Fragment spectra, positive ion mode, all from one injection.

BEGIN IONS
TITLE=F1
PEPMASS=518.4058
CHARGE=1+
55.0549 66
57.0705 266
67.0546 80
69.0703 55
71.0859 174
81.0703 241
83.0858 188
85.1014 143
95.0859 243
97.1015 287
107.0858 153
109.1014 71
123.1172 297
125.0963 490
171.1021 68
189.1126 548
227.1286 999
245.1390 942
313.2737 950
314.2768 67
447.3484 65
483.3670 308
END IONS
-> Ion formula probably C28H56NO7+. tR 8.4 min.
Annotated peaks: 55.0549 C4H7+; 57.0705 C4H9+; 67.0546 C5H7+; 69.0703 C5H9+; 71.0859 C5H11+; 81.0703 C6H9+; 83.0858 C6H11+; 85.1014 C6H13+; 95.0859 C7H11+; 97.1015 C7H13+; 107.0858 C8H11+; 109.1014 C8H13+; 123.1172 C9H15+; 171.1021 C9H15O3+; 189.1126 C9H17O4+; 227.1286 C12H19O4+; 245.1390 C12H21O5+; 313.2737 C19H37O3+; 447.3484 C28H47O4+ loss of H9NO3; 483.3670 C28H51O6+ loss of H2O + NH3

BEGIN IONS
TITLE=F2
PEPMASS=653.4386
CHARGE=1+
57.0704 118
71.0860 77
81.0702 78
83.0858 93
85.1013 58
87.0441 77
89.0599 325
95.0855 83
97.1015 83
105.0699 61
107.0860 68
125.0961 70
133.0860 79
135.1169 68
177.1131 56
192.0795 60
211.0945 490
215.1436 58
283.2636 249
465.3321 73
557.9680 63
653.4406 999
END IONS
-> Low-mass fragments fit 135.1169 C10H15+, 107.0860 C8H11+, 105.0699 C8H9+, 97.1015 C7H13+, 95.0855 C7H11+, 89.0599 C4H9O2+, 87.0441 C4H7O2+, 85.1013 C6H13+, 83.0858 C6H11+, 81.0702 C6H9+, 71.0860 C5H11+, 57.0704 C4H9+. Often a marker: 89.0599 (polyethylene glycol unit); isomers are possible. tR 8.6 min.

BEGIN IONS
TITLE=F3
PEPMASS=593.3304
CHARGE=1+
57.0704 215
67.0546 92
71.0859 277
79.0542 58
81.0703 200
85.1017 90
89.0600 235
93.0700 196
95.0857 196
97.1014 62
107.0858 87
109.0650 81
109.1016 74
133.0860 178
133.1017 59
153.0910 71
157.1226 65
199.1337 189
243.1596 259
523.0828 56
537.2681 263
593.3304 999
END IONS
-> Candidate ion formulas, none certain: C32H49O10+, score 0.27. Losses from the precursor: C4H8 to 537.2681. Low-mass fragments fit 157.1226 C9H17O2+, 109.1016 C8H13+, 109.0650 C7H9O+, 107.0858 C8H11+, 97.1014 C7H13+, 95.0857 C7H11+, 93.0700 C7H9+, 89.0600 C4H9O2+, 85.1017 C6H13+, 81.0703 C6H9+, 79.0542 C6H7+, 71.0859 C5H11+, 67.0546 C5H7+, 57.0704 C4H9+. Often a marker: 89.0600 (polyethylene glycol unit); isomers are possible. tR 8.5 min.

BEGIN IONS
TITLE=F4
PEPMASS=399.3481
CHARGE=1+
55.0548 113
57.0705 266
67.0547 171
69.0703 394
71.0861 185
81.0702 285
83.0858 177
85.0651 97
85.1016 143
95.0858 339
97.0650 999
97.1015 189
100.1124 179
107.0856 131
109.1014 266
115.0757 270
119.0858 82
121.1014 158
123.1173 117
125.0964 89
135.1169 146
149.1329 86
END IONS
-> Ion C24H47O4+, likely [M+H]+ of C24H46O4; structure open. Confidence 0.82. tR 8.4 min.
Annotated peaks: 55.0548 C4H7+; 57.0705 C4H9+; 67.0547 C5H7+; 69.0703 C5H9+; 71.0861 C5H11+; 81.0702 C6H9+; 83.0858 C6H11+; 85.0651 C5H9O+; 85.1016 C6H13+; 95.0858 C7H11+; 97.0650 C6H9O+; 97.1015 C7H13+; 107.0856 C8H11+; 109.1014 C8H13+; 115.0757 C6H11O2+; 119.0858 C9H11+; 123.1173 C9H15+; 135.1169 C10H15+; 149.1329 C11H17+

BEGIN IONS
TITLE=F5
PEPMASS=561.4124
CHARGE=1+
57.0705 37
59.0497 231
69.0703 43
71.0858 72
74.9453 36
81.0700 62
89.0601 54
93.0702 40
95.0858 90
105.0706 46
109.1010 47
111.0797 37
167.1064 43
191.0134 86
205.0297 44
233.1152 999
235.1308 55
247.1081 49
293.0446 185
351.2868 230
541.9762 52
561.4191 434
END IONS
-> Low-mass fragments fit 95.0858 C7H11+, 89.0601 C4H9O2+, 81.0700 C6H9+, 71.0858 C5H11+, 59.0497 C3H7O+. tR 8.5 min.

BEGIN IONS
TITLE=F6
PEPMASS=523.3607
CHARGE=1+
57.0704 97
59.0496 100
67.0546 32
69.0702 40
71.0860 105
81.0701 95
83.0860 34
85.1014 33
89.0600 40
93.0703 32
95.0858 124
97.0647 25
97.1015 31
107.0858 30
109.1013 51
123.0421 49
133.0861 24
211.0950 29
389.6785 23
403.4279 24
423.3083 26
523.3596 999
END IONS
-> Ion formula probably C28H52NaO7+. tR 8.5 min.
Annotated peaks: 57.0704 C4H9+; 59.0496 C3H7O+; 67.0546 C5H7+; 69.0702 C5H9+; 71.0860 C5H11+; 81.0701 C6H9+; 83.0860 C6H11+; 85.1014 C6H13+; 93.0703 C7H9+; 95.0858 C7H11+; 97.0647 C6H9O+; 97.1015 C7H13+; 107.0858 C8H11+; 109.1013 C8H13+; 123.0421 C5H8NaO2+; 211.0950 C9H16NaO4+; 423.3083 C23H44NaO5+; 523.3596 C28H52NaO7+ precursor

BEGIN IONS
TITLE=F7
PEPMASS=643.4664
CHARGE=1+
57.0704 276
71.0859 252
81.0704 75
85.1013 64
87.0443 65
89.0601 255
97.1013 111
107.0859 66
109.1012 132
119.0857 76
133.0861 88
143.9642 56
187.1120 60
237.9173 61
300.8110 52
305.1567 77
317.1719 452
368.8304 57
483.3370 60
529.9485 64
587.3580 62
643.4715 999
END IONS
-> Low-mass fragments fit 119.0857 C9H11+, 109.1012 C8H13+, 107.0859 C8H11+, 97.1013 C7H13+, 89.0601 C4H9O2+, 87.0443 C4H7O2+, 85.1013 C6H13+, 81.0704 C6H9+, 71.0859 C5H11+, 57.0704 C4H9+. Often a marker: 89.0601 (polyethylene glycol unit); isomers are possible. tR 8.6 min.

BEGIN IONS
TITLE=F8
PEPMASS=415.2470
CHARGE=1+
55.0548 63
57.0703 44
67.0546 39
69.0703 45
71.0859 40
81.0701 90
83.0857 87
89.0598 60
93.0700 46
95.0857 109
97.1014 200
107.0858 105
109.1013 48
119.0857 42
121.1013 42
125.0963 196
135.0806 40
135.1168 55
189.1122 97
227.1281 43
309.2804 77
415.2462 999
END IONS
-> Candidate ion formulas, none certain: C25H35O5+, score 0.63. Under C25H35O5+: fragments: 227.1281 C12H19O4+, 189.1122 C9H17O4+, 135.1168 C10H15+, 135.0806 C9H11O+, 119.0857 C9H11+, 109.1013 C8H13+, 107.0858 C8H11+, 97.1014 C7H13+, 95.0857 C7H11+, 93.0700 C7H9+, 83.0857 C6H11+, 81.0701 C6H9+, 71.0859 C5H11+, 69.0703 C5H9+, 67.0546 C5H7+, 57.0703 C4H9+, 55.0548 C4H7+. tR 8.4 min.

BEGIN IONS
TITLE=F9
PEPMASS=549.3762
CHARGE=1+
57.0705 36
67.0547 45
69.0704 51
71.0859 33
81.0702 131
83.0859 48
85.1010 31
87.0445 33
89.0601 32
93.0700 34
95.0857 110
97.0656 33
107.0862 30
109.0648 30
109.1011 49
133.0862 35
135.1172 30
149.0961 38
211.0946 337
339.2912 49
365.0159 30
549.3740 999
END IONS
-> Ion formula probably C30H54NaO7+. tR 8.5 min.
Annotated peaks: 57.0705 C4H9+; 67.0547 C5H7+; 69.0704 C5H9+; 71.0859 C5H11+; 81.0702 C6H9+; 83.0859 C6H11+; 85.1010 C6H13+; 87.0445 C4H7O2+; 93.0700 C7H9+; 95.0857 C7H11+; 97.0656 C6H9O+; 107.0862 C8H11+; 109.0648 C7H9O+; 109.1011 C8H13+; 135.1172 C10H15+; 149.0961 C10H13O+; 211.0946 C9H16NaO4+; 339.2912 C21H39O3+; 549.3740 C30H54NaO7+ precursor

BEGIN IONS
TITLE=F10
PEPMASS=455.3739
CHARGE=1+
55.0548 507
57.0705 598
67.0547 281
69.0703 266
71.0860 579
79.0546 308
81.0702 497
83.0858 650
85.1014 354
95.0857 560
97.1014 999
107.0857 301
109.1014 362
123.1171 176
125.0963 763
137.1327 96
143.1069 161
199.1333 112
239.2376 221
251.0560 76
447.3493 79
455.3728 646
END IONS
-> Ion formula probably C27H51O5+. Likely class: Glycerolipids. Confidence 0.88. tR 8.5 min.
Annotated peaks: 55.0548 C4H7+; 57.0705 C4H9+; 67.0547 C5H7+; 69.0703 C5H9+; 71.0860 C5H11+; 79.0546 C6H7+; 81.0702 C6H9+; 83.0858 C6H11+; 85.1014 C6H13+; 95.0857 C7H11+; 97.1014 C7H13+; 107.0857 C8H11+; 109.1014 C8H13+; 123.1171 C9H15+; 137.1327 C10H17+; 143.1069 C8H15O2+; 199.1333 C11H19O3+; 239.2376 C16H31O+; 455.3728 C27H51O5+ precursor

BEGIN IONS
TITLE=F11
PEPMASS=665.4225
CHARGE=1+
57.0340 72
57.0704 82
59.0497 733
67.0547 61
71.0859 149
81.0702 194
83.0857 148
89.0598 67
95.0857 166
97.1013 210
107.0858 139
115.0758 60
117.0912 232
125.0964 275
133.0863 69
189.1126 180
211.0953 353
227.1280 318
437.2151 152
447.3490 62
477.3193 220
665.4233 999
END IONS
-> Ion formula probably C35H62NaO10+. tR 8.4 min.
Annotated peaks: 57.0340 C3H5O+; 57.0704 C4H9+; 59.0497 C3H7O+; 67.0547 C5H7+; 71.0859 C5H11+; 81.0702 C6H9+; 83.0857 C6H11+; 95.0857 C7H11+; 97.1013 C7H13+; 107.0858 C8H11+; 115.0758 C6H11O2+; 117.0912 C6H13O2+; 189.1126 C9H17O4+; 211.0953 C9H16NaO4+; 227.1280 C12H19O4+; 437.2151 C21H34NaO8+; 447.3490 C28H47O4+; 477.3193 C26H46NaO6+; 665.4233 C35H62NaO10+ precursor

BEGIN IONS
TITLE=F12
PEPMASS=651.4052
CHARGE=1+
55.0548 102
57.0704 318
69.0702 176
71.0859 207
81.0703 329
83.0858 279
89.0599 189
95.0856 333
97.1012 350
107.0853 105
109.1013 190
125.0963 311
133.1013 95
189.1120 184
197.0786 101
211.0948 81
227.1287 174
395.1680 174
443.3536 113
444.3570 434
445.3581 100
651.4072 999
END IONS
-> Low-mass fragments fit 109.1013 C8H13+, 107.0853 C8H11+, 97.1012 C7H13+, 95.0856 C7H11+, 89.0599 C4H9O2+, 83.0858 C6H11+, 81.0703 C6H9+, 71.0859 C5H11+, 69.0702 C5H9+, 57.0704 C4H9+, 55.0548 C4H7+. Often a marker: 89.0599 (polyethylene glycol unit); isomers are possible. tR 8.5 min.

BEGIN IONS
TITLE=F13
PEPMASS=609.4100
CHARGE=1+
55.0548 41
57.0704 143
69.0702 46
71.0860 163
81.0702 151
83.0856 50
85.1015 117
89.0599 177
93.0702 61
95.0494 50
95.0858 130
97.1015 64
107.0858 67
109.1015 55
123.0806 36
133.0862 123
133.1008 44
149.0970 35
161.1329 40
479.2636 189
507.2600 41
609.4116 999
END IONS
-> Candidate ion formulas, none certain: C33H57N2O8+, score 0.37. Low-mass fragments fit 161.1329 C12H17+, 149.0970 C10H13O+, 123.0806 C8H11O+, 109.1015 C8H13+, 107.0858 C8H11+, 97.1015 C7H13+, 95.0858 C7H11+, 95.0494 C6H7O+, 93.0702 C7H9+, 89.0599 C4H9O2+, 85.1015 C6H13+, 83.0856 C6H11+, 81.0702 C6H9+, 71.0860 C5H11+, 69.0702 C5H9+, 57.0704 C4H9+, 55.0548 C4H7+. Often a marker: 89.0599 (polyethylene glycol unit); isomers are possible. tR 8.5 min.

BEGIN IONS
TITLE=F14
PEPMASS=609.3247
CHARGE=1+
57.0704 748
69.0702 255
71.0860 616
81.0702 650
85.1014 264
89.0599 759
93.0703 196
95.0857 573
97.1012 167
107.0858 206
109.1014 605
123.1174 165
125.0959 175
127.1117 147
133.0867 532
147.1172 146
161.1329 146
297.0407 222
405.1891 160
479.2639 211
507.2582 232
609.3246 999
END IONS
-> Candidate ion formulas, none certain: C30H50NaO11+, score 0.23. Low-mass fragments fit 161.1329 C12H17+, 147.1172 C11H15+, 123.1174 C9H15+, 109.1014 C8H13+, 107.0858 C8H11+, 97.1012 C7H13+, 95.0857 C7H11+, 93.0703 C7H9+, 89.0599 C4H9O2+, 85.1014 C6H13+, 81.0702 C6H9+, 71.0860 C5H11+, 69.0702 C5H9+, 57.0704 C4H9+. Often a marker: 89.0599 (polyethylene glycol unit); isomers are possible. tR 8.5 min.

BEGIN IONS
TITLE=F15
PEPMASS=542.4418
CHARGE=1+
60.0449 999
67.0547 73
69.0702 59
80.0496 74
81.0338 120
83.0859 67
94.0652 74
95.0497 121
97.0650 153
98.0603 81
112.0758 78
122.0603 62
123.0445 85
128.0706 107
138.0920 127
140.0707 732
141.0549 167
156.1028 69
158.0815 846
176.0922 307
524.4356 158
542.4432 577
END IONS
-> Ion formula probably C31H60NO6+. Confidence 0.78. tR 8.6 min.
Annotated peaks: 60.0449 C2H6NO+; 67.0547 C5H7+; 69.0702 C5H9+; 80.0496 C5H6N+; 81.0338 C5H5O+; 83.0859 C6H11+; 94.0652 C6H8N+; 95.0497 C6H7O+; 97.0650 C6H9O+; 98.0603 C5H8NO+; 112.0758 C6H10NO+; 122.0603 C7H8NO+; 123.0445 C7H7O2+; 128.0706 C6H10NO2+; 138.0920 C8H12NO+; 140.0707 C7H10NO2+; 141.0549 C7H9O3+; 156.1028 C8H14NO2+; 158.0815 C7H12NO3+; 176.0922 C7H14NO4+; 542.4432 C31H60NO6+ precursor

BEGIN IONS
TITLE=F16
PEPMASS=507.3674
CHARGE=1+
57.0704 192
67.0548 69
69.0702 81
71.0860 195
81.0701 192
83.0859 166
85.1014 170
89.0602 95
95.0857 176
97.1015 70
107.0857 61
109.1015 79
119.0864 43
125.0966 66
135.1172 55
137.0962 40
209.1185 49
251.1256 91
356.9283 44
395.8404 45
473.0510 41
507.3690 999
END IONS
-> Ion C28H52NaO6+, likely [M+Na]+ of C28H52O6; structure open. Likely class: Glycerolipids. Confidence 0.89. tR 8.4 min.
Annotated peaks: 57.0704 C4H9+; 67.0548 C5H7+; 69.0702 C5H9+; 71.0860 C5H11+; 81.0701 C6H9+; 83.0859 C6H11+; 85.1014 C6H13+; 95.0857 C7H11+; 97.1015 C7H13+; 107.0857 C8H11+; 109.1015 C8H13+; 119.0864 C9H11+; 135.1172 C10H15+; 137.0962 C9H13O+; 209.1185 C12H17O3+; 251.1256 C12H20NaO4+; 507.3690 C28H52NaO6+ precursor

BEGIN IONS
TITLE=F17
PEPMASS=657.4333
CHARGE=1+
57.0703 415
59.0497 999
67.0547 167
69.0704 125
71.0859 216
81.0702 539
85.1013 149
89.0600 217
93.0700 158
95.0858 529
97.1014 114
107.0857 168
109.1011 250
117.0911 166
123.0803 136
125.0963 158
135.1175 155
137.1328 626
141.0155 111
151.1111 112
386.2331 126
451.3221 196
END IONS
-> Ion formula probably C35H57N6O6+. Confidence 0.57. tR 8.4 min.
Annotated peaks: 57.0703 C4H9+; 59.0497 C3H7O+; 67.0547 C5H7+; 69.0704 C5H9+; 71.0859 C5H11+; 81.0702 C6H9+; 85.1013 C6H13+; 93.0700 C7H9+; 95.0858 C7H11+; 97.1014 C7H13+; 107.0857 C8H11+; 109.1011 C8H13+; 117.0911 C6H13O2+; 123.0803 C8H11O+; 135.1175 C10H15+; 137.1328 C10H17+; 151.1111 C10H15O+; 386.2331 C23H32NO4+; 451.3221 C30H43O3+

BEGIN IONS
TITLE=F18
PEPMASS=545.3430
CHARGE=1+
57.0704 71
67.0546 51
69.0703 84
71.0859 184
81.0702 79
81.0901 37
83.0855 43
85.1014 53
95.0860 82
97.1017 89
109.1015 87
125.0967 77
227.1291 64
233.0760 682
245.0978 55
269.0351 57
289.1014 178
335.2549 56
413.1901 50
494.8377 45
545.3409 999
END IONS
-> Low-mass fragments fit 109.1015 C8H13+, 97.1017 C7H13+, 95.0860 C7H11+, 85.1014 C6H13+, 83.0855 C6H11+, 81.0702 C6H9+, 71.0859 C5H11+, 69.0703 C5H9+, 67.0546 C5H7+, 57.0704 C4H9+. tR 8.5 min.

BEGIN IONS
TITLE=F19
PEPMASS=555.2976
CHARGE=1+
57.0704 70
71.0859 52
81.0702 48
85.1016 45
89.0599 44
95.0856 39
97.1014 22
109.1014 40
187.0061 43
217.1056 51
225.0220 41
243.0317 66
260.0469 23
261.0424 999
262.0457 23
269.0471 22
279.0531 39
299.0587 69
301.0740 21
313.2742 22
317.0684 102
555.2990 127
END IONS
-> Candidate ion formulas, none certain: C29H47O8S+, score 0.45. Low-mass fragments fit 71.0859 C5H11+, 57.0704 C4H9+. tR 8.5 min.

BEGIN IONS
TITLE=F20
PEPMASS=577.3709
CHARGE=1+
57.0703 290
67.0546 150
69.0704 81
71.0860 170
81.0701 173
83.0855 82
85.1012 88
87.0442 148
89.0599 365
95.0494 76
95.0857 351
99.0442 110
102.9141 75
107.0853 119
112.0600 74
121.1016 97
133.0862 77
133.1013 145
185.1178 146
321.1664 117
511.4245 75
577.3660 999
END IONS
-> Candidate ion formulas, none certain: C28H53N2O10+, score 0.09. Low-mass fragments fit 107.0853 C8H11+, 99.0442 C5H7O2+, 95.0857 C7H11+, 95.0494 C6H7O+, 89.0599 C4H9O2+, 87.0442 C4H7O2+, 85.1012 C6H13+, 83.0855 C6H11+, 81.0701 C6H9+, 71.0860 C5H11+, 69.0704 C5H9+, 67.0546 C5H7+, 57.0703 C4H9+. Often a marker: 89.0599 (polyethylene glycol unit); isomers are possible. tR 8.5 min.

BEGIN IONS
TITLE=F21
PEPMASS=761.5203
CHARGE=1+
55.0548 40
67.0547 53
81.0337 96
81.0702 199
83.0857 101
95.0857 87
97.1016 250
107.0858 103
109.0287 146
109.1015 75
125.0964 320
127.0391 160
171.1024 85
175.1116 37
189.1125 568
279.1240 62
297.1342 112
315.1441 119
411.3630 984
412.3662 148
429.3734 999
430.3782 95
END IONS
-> Ion formula probably C44H73O10+. Confidence 0.60. tR 8.5 min.
Annotated peaks: 67.0547 C5H7+; 81.0337 C5H5O+; 81.0702 C6H9+; 83.0857 C6H11+; 95.0857 C7H11+; 97.1016 C7H13+; 107.0858 C8H11+; 109.0287 C6H5O2+; 109.1015 C8H13+; 127.0391 C6H7O3+; 171.1024 C9H15O3+; 189.1125 C9H17O4+; 279.1240 C15H19O5+; 297.1342 C15H21O6+; 315.1441 C15H23O7+; 411.3630 C29H47O+; 429.3734 C29H49O2+

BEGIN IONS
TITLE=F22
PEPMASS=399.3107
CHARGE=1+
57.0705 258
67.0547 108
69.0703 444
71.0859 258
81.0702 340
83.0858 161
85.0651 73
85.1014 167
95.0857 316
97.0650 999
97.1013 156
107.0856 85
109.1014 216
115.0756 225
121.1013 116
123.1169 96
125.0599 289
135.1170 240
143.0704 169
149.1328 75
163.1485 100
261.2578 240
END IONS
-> Ion formula probably C23H43O5+. Confidence 0.74. tR 8.4 min.
Annotated peaks: 57.0705 C4H9+; 67.0547 C5H7+; 69.0703 C5H9+; 71.0859 C5H11+; 81.0702 C6H9+; 83.0858 C6H11+; 85.0651 C5H9O+; 85.1014 C6H13+; 95.0857 C7H11+; 97.0650 C6H9O+; 97.1013 C7H13+; 107.0856 C8H11+; 109.1014 C8H13+; 115.0756 C6H11O2+; 123.1169 C9H15+; 125.0599 C7H9O2+; 135.1170 C10H15+; 143.0704 C7H11O3+; 149.1328 C11H17+; 163.1485 C12H19+; 261.2578 C19H33+

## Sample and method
Mass spectrometer: Q Exactive
Run type: blank
Method: C18 RP-UHPLC Q Exactive positive
Study: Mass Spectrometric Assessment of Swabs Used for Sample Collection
